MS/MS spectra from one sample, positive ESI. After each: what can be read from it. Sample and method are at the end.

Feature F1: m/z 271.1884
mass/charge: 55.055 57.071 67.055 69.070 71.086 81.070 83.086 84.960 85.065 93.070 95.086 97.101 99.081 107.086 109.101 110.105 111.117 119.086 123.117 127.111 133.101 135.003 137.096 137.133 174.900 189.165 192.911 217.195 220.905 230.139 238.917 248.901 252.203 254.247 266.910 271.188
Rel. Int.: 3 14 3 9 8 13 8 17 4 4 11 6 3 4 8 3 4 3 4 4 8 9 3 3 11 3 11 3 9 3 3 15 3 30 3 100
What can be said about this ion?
Fragments with one fitting formula: 71.086 C5H11+, 69.070 C5H9+, 67.055 C5H7+, 57.071 C4H9+, 55.055 C4H7+. Formula: undetermined. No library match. Retention 326 s.

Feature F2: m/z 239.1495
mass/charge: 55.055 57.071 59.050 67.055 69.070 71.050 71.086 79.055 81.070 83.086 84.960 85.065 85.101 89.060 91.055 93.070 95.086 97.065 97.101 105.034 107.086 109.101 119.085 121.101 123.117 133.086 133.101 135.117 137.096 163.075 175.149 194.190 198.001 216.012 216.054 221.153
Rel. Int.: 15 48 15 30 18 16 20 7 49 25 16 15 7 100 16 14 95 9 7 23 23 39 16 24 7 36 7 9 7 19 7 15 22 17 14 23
ann: [C4H7+] [C4H9+] [C3H7O+] [C5H7+] [C5H9+] [C4H7O+] [C5H11+] [C6H7+] [C6H9+] [C6H11+] - [C5H9O+] [C6H13+] [C4H9O2+] [C7H7+] [C7H9+] [C7H11+] [C6H9O+] [C7H13+] [C7H5O+] [C8H11+] [C8H13+] [C9H11+] [C9H13+] [C9H15+] [C6H13O3+] - - [C9H13O+] - - - - - - -
Best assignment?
Best ion formula, uncertain: C10H23O6+. (p = 0.72). Retention 315 s.
Ranked candidates for C10H22O6 [M+H]+: pentaethylene glycol, OCCOCCOCCOCCOCCO 0.18; something else 0.82

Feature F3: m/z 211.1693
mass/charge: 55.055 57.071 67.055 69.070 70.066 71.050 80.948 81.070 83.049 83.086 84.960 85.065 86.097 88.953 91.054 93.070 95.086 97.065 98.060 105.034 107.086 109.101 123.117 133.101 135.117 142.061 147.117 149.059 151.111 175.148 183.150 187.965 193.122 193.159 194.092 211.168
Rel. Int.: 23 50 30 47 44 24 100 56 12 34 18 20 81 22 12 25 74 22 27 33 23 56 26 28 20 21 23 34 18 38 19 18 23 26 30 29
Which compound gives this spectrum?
Precursor loses H2O to 193.159, 2 H2O to 175.148. Fragments with one fitting formula: 135.117 C10H15+, 123.117 C9H15+, 109.101 C8H13+, 107.086 C8H11+, 97.065 C6H9O+, 95.086 C7H11+, 93.070 C7H9+, 85.065 C5H9O+, 83.086 C6H11+, 83.049 C5H7O+, 81.070 C6H9+, 71.050 C4H7O+, 69.070 C5H9+, 67.055 C5H7+, 57.071 C4H9+, 55.055 C4H7+. Formula: undetermined. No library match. Retention 327 s.

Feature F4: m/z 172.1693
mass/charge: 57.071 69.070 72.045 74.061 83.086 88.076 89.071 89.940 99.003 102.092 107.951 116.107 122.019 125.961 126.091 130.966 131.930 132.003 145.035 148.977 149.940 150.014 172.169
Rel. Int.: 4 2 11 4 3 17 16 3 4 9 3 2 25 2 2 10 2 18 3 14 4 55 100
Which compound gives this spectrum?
Ion formula C10H22NO+; adduct and structure open. Retention 316 s.

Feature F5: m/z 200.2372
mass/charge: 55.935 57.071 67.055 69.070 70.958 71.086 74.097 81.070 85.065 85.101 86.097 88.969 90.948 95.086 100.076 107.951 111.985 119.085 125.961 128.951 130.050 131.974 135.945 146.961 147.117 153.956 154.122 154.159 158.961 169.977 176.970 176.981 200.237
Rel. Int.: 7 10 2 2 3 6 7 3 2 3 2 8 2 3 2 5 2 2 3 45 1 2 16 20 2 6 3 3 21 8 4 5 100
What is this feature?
Best ion formula, uncertain: C13H30N+. This scan alone may not settle the call. Some main peaks are unassigned, so the spectrum may be mixed. Retention 324 s.

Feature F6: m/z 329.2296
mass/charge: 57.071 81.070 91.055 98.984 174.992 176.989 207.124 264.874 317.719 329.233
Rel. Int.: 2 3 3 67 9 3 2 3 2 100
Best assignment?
Formula candidates: C16H34NaO5+, score 0.15. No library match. Retention 325 s.

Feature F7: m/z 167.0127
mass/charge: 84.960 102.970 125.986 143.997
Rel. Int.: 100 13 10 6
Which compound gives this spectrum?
Reads as inorganic or metal-containing ion. (p = 0.80). Retention 311 s.

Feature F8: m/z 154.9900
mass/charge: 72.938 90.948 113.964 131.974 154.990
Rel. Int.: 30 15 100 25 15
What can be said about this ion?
Reads as inorganic or metal-containing ion. (p = 0.80). Retention 318 s.

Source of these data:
Instrument: Q Exactive
Preparation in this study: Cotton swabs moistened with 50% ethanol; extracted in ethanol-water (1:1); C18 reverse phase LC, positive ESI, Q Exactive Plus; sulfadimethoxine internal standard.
Method: C18 positive ESI Q Exactive Plus
Run type: standard
Dataset: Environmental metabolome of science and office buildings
